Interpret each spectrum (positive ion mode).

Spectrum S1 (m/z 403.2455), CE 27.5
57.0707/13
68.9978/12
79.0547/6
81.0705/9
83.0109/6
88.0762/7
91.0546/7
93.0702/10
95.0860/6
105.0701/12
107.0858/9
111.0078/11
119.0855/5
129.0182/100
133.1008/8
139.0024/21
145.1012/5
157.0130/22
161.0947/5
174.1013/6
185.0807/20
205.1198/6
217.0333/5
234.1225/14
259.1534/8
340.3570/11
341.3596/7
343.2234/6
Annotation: Best ion formula, uncertain: C22H36NaO5+. Estimated probability 0.83.
Peaks: 57.0707 = C4H9+; 68.9978 = C3HO2+; 79.0547 = C6H7+; 81.0705 = C6H9+; 83.0109 = C2H4NaO2+; 91.0546 = C7H7+; 93.0702 = C7H9+; 95.0860 = C7H11+; 105.0701 = C8H9+; 107.0858 = C8H11+; 111.0078 = C5H3O3+; 119.0855 = C9H11+; 129.0182 = C5H5O4+; 133.1008 = C10H13+; 145.1012 = C11H13+; 157.0130 = C6H5O5+; 161.0947 = C9H14NaO+; 185.0807 = C9H13O4+; 205.1198 = C11H18NaO2+

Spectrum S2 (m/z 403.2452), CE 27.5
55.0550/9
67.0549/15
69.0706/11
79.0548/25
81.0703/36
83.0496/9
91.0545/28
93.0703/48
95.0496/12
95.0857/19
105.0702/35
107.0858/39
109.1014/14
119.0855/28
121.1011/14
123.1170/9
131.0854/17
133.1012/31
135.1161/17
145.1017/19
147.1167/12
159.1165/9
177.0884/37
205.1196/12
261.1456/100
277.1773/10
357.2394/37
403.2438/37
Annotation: C22H36NaO5+; most likely C22H36O5 as [M+Na]+. No structure assigned. Estimated probability 0.77.
Peaks: 55.0550 = C4H7+; 67.0549 = C5H7+; 69.0706 = C5H9+; 79.0548 = C6H7+; 81.0703 = C6H9+; 83.0496 = C5H7O+; 91.0545 = C7H7+; 93.0703 = C7H9+; 95.0496 = C6H7O+; 95.0857 = C7H11+; 105.0702 = C8H9+; 107.0858 = C8H11+; 109.1014 = C8H13+; 119.0855 = C9H11+; 121.1011 = C9H13+; 123.1170 = C9H15+; 131.0854 = C10H11+; 133.1012 = C10H13+; 135.1161 = C10H15+; 145.1017 = C11H13+; 147.1167 = C11H15+; 159.1165 = C12H15+; 177.0884 = C9H14NaO2+; 205.1196 = C11H18NaO2+; 261.1456 = C14H22NaO3+; 277.1773 = C15H26NaO3+; 357.2394 = C21H34NaO3+ (loss of CH2O2); 403.2438 = precursor

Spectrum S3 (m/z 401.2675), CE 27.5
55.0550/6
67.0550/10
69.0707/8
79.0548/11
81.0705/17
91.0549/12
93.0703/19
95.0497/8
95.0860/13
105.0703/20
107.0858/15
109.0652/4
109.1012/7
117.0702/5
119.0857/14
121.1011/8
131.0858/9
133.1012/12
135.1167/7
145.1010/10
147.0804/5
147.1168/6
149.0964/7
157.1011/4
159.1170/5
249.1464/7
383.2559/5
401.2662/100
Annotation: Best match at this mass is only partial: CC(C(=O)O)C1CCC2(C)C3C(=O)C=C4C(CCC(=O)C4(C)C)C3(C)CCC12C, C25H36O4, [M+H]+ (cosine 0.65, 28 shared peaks). Formula candidates: C25H37O4+ 0.77; C23H38NaO4+ 0.21. Assuming C25H37O4+: fragments: 159.1170 C12H15+, 157.1011 C12H13+, 149.0964 C10H13O+, 147.1168 C11H15+, 147.0804 C10H11O+, 145.1010 C11H13+, 135.1167 C10H15+, 133.1012 C10H13+, 131.0858 C10H11+, 121.1011 C9H13+, 119.0857 C9H11+, 117.0702 C9H9+, 109.1012 C8H13+, 109.0652 C7H9O+, 107.0858 C8H11+, 105.0703 C8H9+, 95.0860 C7H11+, 95.0497 C6H7O+, 93.0703 C7H9+, 91.0549 C7H7+, 81.0705 C6H9+, 79.0548 C6H7+, 69.0707 C5H9+, 67.0550 C5H7+, 55.0550 C4H7+.

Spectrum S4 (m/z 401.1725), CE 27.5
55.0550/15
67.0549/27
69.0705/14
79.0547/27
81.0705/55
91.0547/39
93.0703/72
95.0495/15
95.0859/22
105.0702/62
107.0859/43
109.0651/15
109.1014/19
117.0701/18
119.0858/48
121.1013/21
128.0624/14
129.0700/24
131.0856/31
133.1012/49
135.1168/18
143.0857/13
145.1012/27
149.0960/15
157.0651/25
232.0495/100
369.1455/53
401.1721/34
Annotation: C21H30KO5+; most likely C21H30O5 as [M+K]+. No structure assigned. Estimated probability 0.76.
Peaks: 55.0550 = C4H7+; 67.0549 = C5H7+; 69.0705 = C5H9+; 79.0547 = C6H7+; 81.0705 = C6H9+; 91.0547 = C7H7+; 93.0703 = C7H9+; 95.0495 = C6H7O+; 95.0859 = C7H11+; 105.0702 = C8H9+; 107.0859 = C8H11+; 109.0651 = C7H9O+; 109.1014 = C8H13+; 117.0701 = C9H9+; 119.0858 = C9H11+; 121.1013 = C9H13+; 128.0624 = C10H8+•; 129.0700 = C10H9+; 131.0856 = C10H11+; 133.1012 = C10H13+; 135.1168 = C10H15+; 143.0857 = C11H11+; 145.1012 = C11H13+; 149.0960 = C10H13O+; 157.0651 = C11H9O+; 232.0495 = C11H13KO3+•; 369.1455 = C20H26KO4+ (loss of CH4O); 401.1721 = precursor

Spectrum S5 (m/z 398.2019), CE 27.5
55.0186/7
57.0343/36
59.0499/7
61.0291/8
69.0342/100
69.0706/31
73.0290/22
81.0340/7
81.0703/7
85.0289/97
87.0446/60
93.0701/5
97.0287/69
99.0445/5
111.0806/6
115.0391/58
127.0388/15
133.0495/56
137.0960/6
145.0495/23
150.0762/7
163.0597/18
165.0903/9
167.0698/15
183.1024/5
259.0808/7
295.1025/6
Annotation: [M+NH4]+ of C16H28O10; a weak lead is 3-Methyl-3-butenyl apiosyl-(1->6)-glucoside, C=C(C)CCOC1OC(COC2OCC(O)(CO)C2O)C(O)C(O)C1O or something close to it. Estimated probability 0.51.
Peaks: 55.0186 = C3H3O+; 57.0343 = C3H5O+; 59.0499 = C3H7O+; 61.0291 = C2H5O2+; 69.0342 = C4H5O+; 69.0706 = C5H9+; 73.0290 = C3H5O2+; 81.0340 = C5H5O+; 81.0703 = C6H9+; 85.0289 = C4H5O2+; 87.0446 = C4H7O2+; 93.0701 = C7H9+; 97.0287 = C5H5O2+; 99.0445 = C5H7O2+; 111.0806 = C7H11O+; 115.0391 = C5H7O3+; 127.0388 = C6H7O3+; 133.0495 = C5H9O4+; 137.0960 = C9H13O+; 145.0495 = C6H9O4+; 150.0762 = C5H12NO4+; 163.0597 = C6H11O5+; 165.0903 = C10H13O2+; 167.0698 = C9H11O3+; 183.1024 = C10H15O3+; 295.1025 = C11H19O9+
Structure candidates for C16H28O10 [M+NH4]+, most likely first: 3-Methyl-3-butenyl apiosyl-(1->6)-glucoside, C=C(C)CCOC1OC(COC2OCC(O)(CO)C2O)C(O)C(O)C1O (0.10); something else (0.90)

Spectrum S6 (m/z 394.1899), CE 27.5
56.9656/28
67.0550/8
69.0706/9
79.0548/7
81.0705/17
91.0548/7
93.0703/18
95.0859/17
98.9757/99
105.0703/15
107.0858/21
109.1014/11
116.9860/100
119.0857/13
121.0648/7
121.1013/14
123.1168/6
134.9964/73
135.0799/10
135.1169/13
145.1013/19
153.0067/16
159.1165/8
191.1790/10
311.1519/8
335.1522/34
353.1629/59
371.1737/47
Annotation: Likely calcium adduct ion: CaC16H35N2O4Cl+. Estimated probability 0.56.

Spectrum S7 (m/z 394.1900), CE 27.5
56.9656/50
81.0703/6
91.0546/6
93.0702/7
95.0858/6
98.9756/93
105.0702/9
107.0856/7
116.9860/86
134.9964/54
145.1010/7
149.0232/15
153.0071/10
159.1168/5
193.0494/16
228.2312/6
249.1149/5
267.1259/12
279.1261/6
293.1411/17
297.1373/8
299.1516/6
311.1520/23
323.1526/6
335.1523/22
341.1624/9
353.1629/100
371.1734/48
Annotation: Likely calcium adduct ion: CaC16H35N2O4Cl+. Estimated probability 0.56.

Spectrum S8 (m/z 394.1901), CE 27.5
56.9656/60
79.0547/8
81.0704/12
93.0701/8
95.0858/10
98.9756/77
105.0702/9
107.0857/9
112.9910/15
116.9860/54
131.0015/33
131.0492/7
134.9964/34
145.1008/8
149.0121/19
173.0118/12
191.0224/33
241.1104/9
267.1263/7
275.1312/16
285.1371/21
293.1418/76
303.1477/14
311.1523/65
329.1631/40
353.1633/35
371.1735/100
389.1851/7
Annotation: Likely calcium adduct ion: CaC16H35N2O4Cl+. Estimated probability 0.56.

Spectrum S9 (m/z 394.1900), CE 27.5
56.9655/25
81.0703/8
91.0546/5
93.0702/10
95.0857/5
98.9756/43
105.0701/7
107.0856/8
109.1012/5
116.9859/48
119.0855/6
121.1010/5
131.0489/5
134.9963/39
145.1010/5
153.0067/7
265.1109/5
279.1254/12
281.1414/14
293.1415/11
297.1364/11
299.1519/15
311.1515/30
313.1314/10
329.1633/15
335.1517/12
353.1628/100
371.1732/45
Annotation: Likely calcium adduct ion: CaC16H35N2O4Cl+. Estimated probability 0.56.

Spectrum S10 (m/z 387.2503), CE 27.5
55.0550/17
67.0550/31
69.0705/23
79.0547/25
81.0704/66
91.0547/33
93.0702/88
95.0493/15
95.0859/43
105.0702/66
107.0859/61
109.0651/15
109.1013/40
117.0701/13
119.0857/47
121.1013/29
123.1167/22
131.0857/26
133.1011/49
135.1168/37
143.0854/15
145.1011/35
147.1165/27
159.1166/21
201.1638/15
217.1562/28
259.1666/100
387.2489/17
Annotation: Formula candidates: C22H36NaO4+ 0.19. Low-mass fragments fit 159.1166 C12H15+, 147.1165 C11H15+, 145.1011 C11H13+, 143.0854 C11H11+, 135.1168 C10H15+, 133.1011 C10H13+, 131.0857 C10H11+, 123.1167 C9H15+, 121.1013 C9H13+, 119.0857 C9H11+, 117.0701 C9H9+, 109.1013 C8H13+, 109.0651 C7H9O+, 107.0859 C8H11+, 105.0702 C8H9+, 95.0859 C7H11+, 95.0493 C6H7O+, 93.0702 C7H9+, 91.0547 C7H7+, 81.0704 C6H9+, 79.0547 C6H7+, 69.0705 C5H9+.

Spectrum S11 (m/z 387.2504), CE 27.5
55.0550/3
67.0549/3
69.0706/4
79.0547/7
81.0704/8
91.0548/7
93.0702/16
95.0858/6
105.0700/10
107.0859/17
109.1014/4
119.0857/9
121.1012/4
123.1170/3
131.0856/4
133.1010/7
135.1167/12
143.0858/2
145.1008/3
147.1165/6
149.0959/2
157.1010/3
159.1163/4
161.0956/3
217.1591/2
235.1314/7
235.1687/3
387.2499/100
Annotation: Formula candidates: C22H36NaO4+ 0.24. Low-mass fragments fit 157.1010 C12H13+, 149.0959 C10H13O+, 143.0858 C11H11+, 135.1167 C10H15+, 133.1010 C10H13+, 131.0856 C10H11+, 123.1170 C9H15+, 121.1012 C9H13+, 119.0857 C9H11+, 109.1014 C8H13+, 107.0859 C8H11+, 105.0700 C8H9+, 95.0858 C7H11+, 93.0702 C7H9+, 91.0548 C7H7+, 81.0704 C6H9+, 79.0547 C6H7+, 67.0549 C5H7+.

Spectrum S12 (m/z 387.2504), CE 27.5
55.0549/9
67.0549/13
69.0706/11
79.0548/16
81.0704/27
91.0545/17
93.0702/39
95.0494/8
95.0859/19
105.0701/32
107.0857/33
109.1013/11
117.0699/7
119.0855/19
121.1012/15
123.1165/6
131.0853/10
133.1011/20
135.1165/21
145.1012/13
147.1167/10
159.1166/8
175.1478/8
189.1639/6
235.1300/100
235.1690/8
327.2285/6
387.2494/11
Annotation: Formula candidates: C22H36NaO4+ 0.15. Low-mass fragments fit 159.1166 C12H15+, 147.1167 C11H15+, 145.1012 C11H13+, 135.1165 C10H15+, 133.1011 C10H13+, 131.0853 C10H11+, 123.1165 C9H15+, 121.1012 C9H13+, 119.0855 C9H11+, 117.0699 C9H9+, 109.1013 C8H13+, 107.0857 C8H11+, 105.0701 C8H9+, 95.0859 C7H11+, 95.0494 C6H7O+, 93.0702 C7H9+, 91.0545 C7H7+, 81.0704 C6H9+, 79.0548 C6H7+, 55.0549 C4H7+.

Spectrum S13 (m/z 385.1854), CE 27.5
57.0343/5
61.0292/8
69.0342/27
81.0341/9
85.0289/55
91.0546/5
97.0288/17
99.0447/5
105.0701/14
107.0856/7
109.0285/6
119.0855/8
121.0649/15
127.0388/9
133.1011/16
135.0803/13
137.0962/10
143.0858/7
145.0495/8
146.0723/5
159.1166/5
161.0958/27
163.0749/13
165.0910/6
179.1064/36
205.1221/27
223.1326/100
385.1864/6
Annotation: C19H29O8+; most likely C19H28O8 as [M+H]+. No structure assigned. Estimated probability 0.78.
Peaks: 57.0343 = C3H5O+; 61.0292 = C2H5O2+; 69.0342 = C4H5O+; 81.0341 = C5H5O+; 85.0289 = C4H5O2+; 91.0546 = C7H7+; 97.0288 = C5H5O2+; 99.0447 = C5H7O2+; 105.0701 = C8H9+; 107.0856 = C8H11+; 109.0285 = C6H5O2+; 119.0855 = C9H11+; 121.0649 = C8H9O+; 127.0388 = C6H7O3+; 133.1011 = C10H13+; 135.0803 = C9H11O+; 137.0962 = C9H13O+; 143.0858 = C11H11+; 145.0495 = C6H9O4+; 159.1166 = C12H15+; 161.0958 = C11H13O+; 163.0749 = C10H11O2+; 165.0910 = C10H13O2+; 179.1064 = C11H15O2+; 205.1221 = C13H17O2+; 223.1326 = C13H19O3+; 385.1864 = precursor

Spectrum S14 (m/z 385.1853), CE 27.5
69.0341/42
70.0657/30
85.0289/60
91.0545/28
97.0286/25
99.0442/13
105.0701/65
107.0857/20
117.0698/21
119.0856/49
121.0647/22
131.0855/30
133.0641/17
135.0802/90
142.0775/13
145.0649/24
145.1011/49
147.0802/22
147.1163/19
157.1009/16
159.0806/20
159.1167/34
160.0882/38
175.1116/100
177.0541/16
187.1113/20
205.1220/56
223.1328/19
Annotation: Mass differences fit C6H10O5 to 223.1328, C6H12O6 to 205.1220. Low-mass fragments fit 159.1167 C12H15+, 157.1009 C12H13+, 145.1011 C11H13+, 135.0802 C9H11O+, 131.0855 C10H11+, 121.0647 C8H9O+, 119.0856 C9H11+, 117.0698 C9H9+, 107.0857 C8H11+, 105.0701 C8H9+, 99.0442 C5H7O2+, 97.0286 C5H5O2+, 91.0545 C7H7+, 85.0289 C4H5O2+, 70.0657 C4H8N+, 69.0341 C4H5O+.

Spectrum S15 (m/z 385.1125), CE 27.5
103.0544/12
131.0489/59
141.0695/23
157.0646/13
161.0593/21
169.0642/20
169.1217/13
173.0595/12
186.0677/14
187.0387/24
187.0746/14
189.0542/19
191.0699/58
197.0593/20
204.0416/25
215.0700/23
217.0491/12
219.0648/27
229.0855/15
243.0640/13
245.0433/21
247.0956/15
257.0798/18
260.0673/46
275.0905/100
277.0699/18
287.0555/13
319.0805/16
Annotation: Best ion formula, uncertain: C17H21O10+. Estimated probability 0.77.
Peaks: 103.0544 = C8H7+; 131.0489 = C9H7O+; 141.0695 = C11H9+; 157.0646 = C11H9O+; 161.0593 = C10H9O2+; 169.0642 = C12H9O+; 169.1217 = C10H17O2+; 173.0595 = C11H9O2+; 186.0677 = C12H10O2+•; 187.0387 = C11H7O3+; 189.0542 = C11H9O3+; 191.0699 = C11H11O3+; 197.0593 = C13H9O2+; 204.0416 = C11H8O4+•; 215.0700 = C13H11O3+; 217.0491 = C12H9O4+; 219.0648 = C12H11O4+; 229.0855 = C14H13O3+; 287.0555 = C15H11O6+ (loss of C2H10O4)

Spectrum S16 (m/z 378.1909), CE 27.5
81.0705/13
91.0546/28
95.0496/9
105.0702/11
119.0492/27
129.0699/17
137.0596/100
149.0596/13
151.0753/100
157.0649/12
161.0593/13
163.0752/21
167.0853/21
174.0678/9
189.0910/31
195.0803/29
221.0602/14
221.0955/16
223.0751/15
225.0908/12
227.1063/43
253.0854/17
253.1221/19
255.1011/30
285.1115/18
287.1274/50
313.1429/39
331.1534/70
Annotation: [M+NH4]+ of C20H24O6; a weak lead is Dihydrodehydrodiconiferyl alcohol, COc1cc(C2Oc3c(OC)cc(CCCO)cc3C2CO)ccc1O or something close to it. Estimated probability 0.60.
Peaks: 81.0705 = C6H9+; 91.0546 = C7H7+; 95.0496 = C6H7O+; 105.0702 = C8H9+; 119.0492 = C8H7O+; 129.0699 = C10H9+; 137.0596 = C8H9O2+; 149.0596 = C9H9O2+; 151.0753 = C9H11O2+; 157.0649 = C11H9O+; 161.0593 = C10H9O2+; 163.0752 = C10H11O2+; 167.0853 = C13H11+; 189.0910 = C12H13O2+; 195.0803 = C14H11O+; 227.1063 = C15H15O2+; 253.1221 = C17H17O2+; 287.1274 = C17H19O4+ (loss of C3H9NO2); 313.1429 = C19H21O4+ (loss of CH7NO2); 331.1534 = C19H23O5+ (loss of CH5NO)
Structure candidates for C20H24O6 [M+NH4]+, most likely first: Dihydrodehydrodiconiferyl alcohol, COc1cc(C2Oc3c(OC)cc(CCCO)cc3C2CO)ccc1O (0.34); COc1cc(C2Oc3c(OC)cc(C(O)C(C)O)cc3C2C)ccc1O (0.06); something else (0.60)

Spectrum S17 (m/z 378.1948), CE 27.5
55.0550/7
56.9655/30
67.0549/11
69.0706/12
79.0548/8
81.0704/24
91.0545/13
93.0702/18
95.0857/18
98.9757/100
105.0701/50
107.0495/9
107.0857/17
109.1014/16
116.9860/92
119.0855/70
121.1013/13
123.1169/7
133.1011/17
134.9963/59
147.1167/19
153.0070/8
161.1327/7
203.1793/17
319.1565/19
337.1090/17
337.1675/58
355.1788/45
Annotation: Low-mass fragments fit 161.1327 C12H17+, 147.1167 C11H15+, 133.1011 C10H13+, 123.1169 C9H15+, 121.1013 C9H13+, 119.0855 C9H11+, 109.1014 C8H13+, 107.0857 C8H11+, 107.0495 C7H7O+, 105.0701 C8H9+, 95.0857 C7H11+, 93.0702 C7H9+, 91.0545 C7H7+, 81.0704 C6H9+, 79.0548 C6H7+.

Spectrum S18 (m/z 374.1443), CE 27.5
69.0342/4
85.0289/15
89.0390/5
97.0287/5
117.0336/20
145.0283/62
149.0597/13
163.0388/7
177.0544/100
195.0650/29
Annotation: [M+NH4]+ of C16H20O9; a weak lead is COc1cc(C=CC(=O)O)ccc1OC1OC(CO)C(O)C(O)C1O or something close to it. Estimated probability 0.61.
Peaks: 69.0342 = C4H5O+; 85.0289 = C4H5O2+; 89.0390 = C7H5+; 97.0287 = C5H5O2+; 117.0336 = C8H5O+; 145.0283 = C9H5O2+; 149.0597 = C9H9O2+; 163.0388 = C9H7O3+; 177.0544 = C10H9O3+; 195.0650 = C10H11O4+
Structure candidates for C16H20O9 [M+NH4]+, most likely first: COc1cc(C=CC(=O)O)ccc1OC1OC(CO)C(O)C(O)C1O (0.61); Feruloyl Hexoside, COc1cc(C=CC(=O)OC2OC(CO)C(O)C(O)C2O)ccc1O (0.12); something else (0.27)

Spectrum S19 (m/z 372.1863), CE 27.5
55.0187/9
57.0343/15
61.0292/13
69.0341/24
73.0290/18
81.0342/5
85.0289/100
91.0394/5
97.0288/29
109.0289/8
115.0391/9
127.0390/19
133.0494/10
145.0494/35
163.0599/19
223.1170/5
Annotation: [M+NH4]+ of C14H26O10; a weak lead is CCCOC1OC(COC2OCC(O)C(O)C2O)C(O)C(O)C1O or something close to it. Estimated probability 0.50.
Peaks: 55.0187 = C3H3O+; 57.0343 = C3H5O+; 61.0292 = C2H5O2+; 69.0341 = C4H5O+; 73.0290 = C3H5O2+; 81.0342 = C5H5O+; 85.0289 = C4H5O2+; 91.0394 = C3H7O3+; 97.0288 = C5H5O2+; 109.0289 = C6H5O2+; 115.0391 = C5H7O3+; 127.0390 = C6H7O3+; 133.0494 = C5H9O4+; 145.0494 = C6H9O4+; 163.0599 = C6H11O5+; 223.1170 = C9H19O6+
Structure candidates for C14H26O10 [M+NH4]+, most likely first: CCCOC1OC(COC2OCC(O)C(O)C2O)C(O)C(O)C1O (0.25); CC(C)OC1OC(COC2OCC(O)C(O)C2O)C(O)C(O)C1O (0.04); something else (0.71)

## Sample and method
Organism listed for the study: Illicium henryi
Acquired on: Q Exactive
Project: Reference metabolome of Illicium henryi, several tissues, redundant spectra removed
